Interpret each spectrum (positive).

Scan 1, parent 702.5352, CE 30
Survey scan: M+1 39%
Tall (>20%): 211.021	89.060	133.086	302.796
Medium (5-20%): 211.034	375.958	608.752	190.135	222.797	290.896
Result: Ion formula probably C35H76NO12+. Some main peaks are unassigned, so the spectrum may be mixed. Retention time: 1.4 min.

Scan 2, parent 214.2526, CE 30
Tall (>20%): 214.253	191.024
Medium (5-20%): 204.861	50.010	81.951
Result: Ion formula probably C14H32N+. The spectrum may be mixed. Retention time: 1.4 min.

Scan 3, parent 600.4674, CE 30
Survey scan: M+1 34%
Tall (>20%): 89.060 [C4H9O2+]	302.791	133.086 [C6H13O3+]	321.061
Result: Tentatively Polidocanol, CCCCCCCCCCCCOCCOCCOCCOCCOCCOCCOCCOCCOCCO or a related isomer (C30H62O10, [M+NH4]+). Likely class: Organooxygen compounds. Retention time: 1.4 min.
Candidates for C30H62O10 [M+NH4]+, with the chance of each: Polidocanol, CCCCCCCCCCCCOCCOCCOCCOCCOCCOCCOCCOCCOCCO, p=0.32; CCCCCCOCCOCCOCCOCCOCCOCCOCCOCCOCCOCCCCCC, p=0.08; CCCCCCCOCCOCCOCCOCCOCCOCCOCCOCCOCCOCCCCC, p=0.06; other, p=0.54

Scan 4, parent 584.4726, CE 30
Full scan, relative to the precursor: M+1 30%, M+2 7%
Tall (>20%): 89.060 [C4H9O2+]	302.792	133.086 [C6H13O3+]	177.112 [C8H17O4+]
Medium (5-20%): 193.907	50.940
Result: Ion formula probably C30H66NO9+. This spectrum alone may not be enough to confirm it. Retention time: 1.4 min.
Candidates for C30H62O9 [M+NH4]+, with the chance of each: CCCCCCCCCCCCCCOCCOCCOCCOCCOCCOCCOCCOCCO, p=0.26; other, p=0.74

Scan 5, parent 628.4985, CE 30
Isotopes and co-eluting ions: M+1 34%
Tall (>20%): 89.060 [C4H9O2+]	133.086 [C6H13O3+]	302.782	302.800	62.048	219.200	465.754	177.112 [C8H17O4+]	264.128
Medium (5-20%): 98.093
Result: Ion formula probably C32H70NO10+. Retention time: 1.4 min.
Candidates for C32H66O10 [M+NH4]+, with the chance of each: CCCCCCCCCCCCCCOCCOCCOCCOCCOCCOCCOCCOCCOCCO, p=0.39; other, p=0.61

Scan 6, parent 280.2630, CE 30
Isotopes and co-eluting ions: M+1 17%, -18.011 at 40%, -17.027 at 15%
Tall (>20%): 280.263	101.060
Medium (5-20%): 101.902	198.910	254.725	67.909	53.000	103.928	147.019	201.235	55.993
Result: Composition C18H34NO+; not identified further. This ion alone may not settle the call. Some main peaks are unassigned, so the spectrum may be mixed. Retention time: 1.4 min.

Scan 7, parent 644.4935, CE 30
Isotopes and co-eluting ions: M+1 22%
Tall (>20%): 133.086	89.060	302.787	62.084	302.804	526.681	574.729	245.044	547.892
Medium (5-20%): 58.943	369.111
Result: Likely formula C32H66O11 ([M+NH4]+, ion C32H70NO11+). Some main peaks are unassigned, so the spectrum may be mixed. Retention time: 1.4 min.

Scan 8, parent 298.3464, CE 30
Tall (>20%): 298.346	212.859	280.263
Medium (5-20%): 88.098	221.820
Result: Ion formula probably C20H44N+. The spectrum may be mixed. Retention time: 1.4 min.

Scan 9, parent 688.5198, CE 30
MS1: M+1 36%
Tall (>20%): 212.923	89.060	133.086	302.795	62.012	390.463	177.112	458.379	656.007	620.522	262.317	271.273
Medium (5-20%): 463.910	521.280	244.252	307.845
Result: Ion formula probably C34H74NO12+. Some main peaks are unassigned, so the spectrum may be mixed. Retention time: 1.4 min.

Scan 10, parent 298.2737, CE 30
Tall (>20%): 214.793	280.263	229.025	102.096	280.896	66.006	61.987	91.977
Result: Composition C18H36NO2+; not identified further. The spectrum may be mixed. Retention time: 1.4 min.

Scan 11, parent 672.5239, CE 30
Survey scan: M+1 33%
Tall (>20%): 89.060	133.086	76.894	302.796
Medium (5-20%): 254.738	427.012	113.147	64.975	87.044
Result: Unassigned. Retention time: 1.4 min.

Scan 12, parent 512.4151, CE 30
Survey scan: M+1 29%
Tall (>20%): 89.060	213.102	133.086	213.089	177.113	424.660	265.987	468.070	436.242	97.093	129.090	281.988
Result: No annotation. Retention time: 1.4 min.

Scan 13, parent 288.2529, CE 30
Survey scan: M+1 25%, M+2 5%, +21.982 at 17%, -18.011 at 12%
Tall (>20%): 106.086 [C4H12NO2+ loss of C12H22O]	210.948	88.076 [C4H10NO+]	227.200	210.935
Medium (5-20%): 288.252 [precursor]	107.061	285.348	125.967	250.206	156.132	121.160	215.081
Result: Tentatively Lauryl diethanolamide, CCCCCCCCCCCC(=O)N(CCO)CCO or a related isomer (C16H33NO3, [M+H]+). This scan alone may not settle the call. Retention time: 1.4 min.
Candidates for C16H33NO3 [M+H]+, with the chance of each: Lauryl diethanolamide, CCCCCCCCCCCC(=O)N(CCO)CCO, p=0.52; other, p=0.48

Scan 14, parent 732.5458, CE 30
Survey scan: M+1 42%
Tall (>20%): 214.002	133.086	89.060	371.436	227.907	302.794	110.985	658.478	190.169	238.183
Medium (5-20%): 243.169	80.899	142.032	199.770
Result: Ion formula probably C36H78NO13+. This spectrum alone may not be enough to confirm it. Some main peaks are unassigned, so the spectrum may be mixed. Retention time: 1.4 min.

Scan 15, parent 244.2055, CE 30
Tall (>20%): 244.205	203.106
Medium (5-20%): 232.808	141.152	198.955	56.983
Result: Composition C17H26N+; not identified further. This scan alone may not settle the call. The spectrum may be mixed. Retention time: 1.4 min.

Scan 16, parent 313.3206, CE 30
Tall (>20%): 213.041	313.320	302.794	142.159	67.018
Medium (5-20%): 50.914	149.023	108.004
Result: Composition C19H41N2O+; not identified further. This scan alone may not settle the call. Some main peaks are unassigned, so the spectrum may be mixed. Retention time: 1.5 min.

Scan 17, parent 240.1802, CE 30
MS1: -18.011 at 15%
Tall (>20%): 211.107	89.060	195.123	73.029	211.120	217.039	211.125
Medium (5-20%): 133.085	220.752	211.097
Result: Ion formula probably C10H26NO5+. This spectrum alone may not be enough to confirm it. Some main peaks are unassigned, so the spectrum may be mixed. Retention time: 1.5 min.

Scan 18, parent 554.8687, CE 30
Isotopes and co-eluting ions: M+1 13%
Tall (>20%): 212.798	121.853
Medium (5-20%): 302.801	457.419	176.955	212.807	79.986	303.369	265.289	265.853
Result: Reads as inorganic or metal-containing ion. Retention time: 1.5 min.

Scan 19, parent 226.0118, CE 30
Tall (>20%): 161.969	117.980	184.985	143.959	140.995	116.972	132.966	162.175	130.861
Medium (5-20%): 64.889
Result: Reads as inorganic or metal-containing ion. The spectrum may be mixed. Retention time: 1.5 min.

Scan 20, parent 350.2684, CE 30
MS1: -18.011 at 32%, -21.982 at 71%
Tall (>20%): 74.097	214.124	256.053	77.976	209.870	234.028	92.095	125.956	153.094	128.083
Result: Ion formula probably C21H36NO3+. Some main peaks are unassigned, so the spectrum may be mixed. Retention time: 1.5 min.

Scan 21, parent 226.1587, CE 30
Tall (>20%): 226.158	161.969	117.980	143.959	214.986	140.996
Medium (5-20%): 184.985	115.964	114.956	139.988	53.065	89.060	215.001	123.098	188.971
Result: Reads as inorganic or metal-containing ion. The spectrum may be mixed. Retention time: 1.5 min.

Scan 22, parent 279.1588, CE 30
Tall (>20%): 149.023 [C8H5O3+ loss of C8H18O]
Medium (5-20%): 62.000	145.885	71.095
Result: Likely formula C16H22O4 ([M+H]+, ion C16H23O4+). Likely class: Benzene and substituted derivatives. The spectrum may be mixed. Retention time: 1.5 min.
Candidates for C16H22O4 [M+H]+, with the chance of each: Dibutyl phthalate, CCCCOC(=O)c1ccccc1C(=O)OCCCC, p=0.26; Diisobutyl phthalate, CC(C)COC(=O)c1ccccc1C(=O)OCC(C)C, p=0.05; Octyl hydrogen phthalate, CCCCCCCCOC(=O)c1ccccc1C(=O)O, p=0.04; other, p=0.65

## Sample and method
Acquired on: Thermo Q Exactive HF-X Orbitrap
Run type: pooled QC
Method: data-dependent MS2, positive mode
Run details: material: Hep3B Cells; chromatography: Reversed phase; Thermo Accucore C30 (150 x 2.1mm,2.6um)
Data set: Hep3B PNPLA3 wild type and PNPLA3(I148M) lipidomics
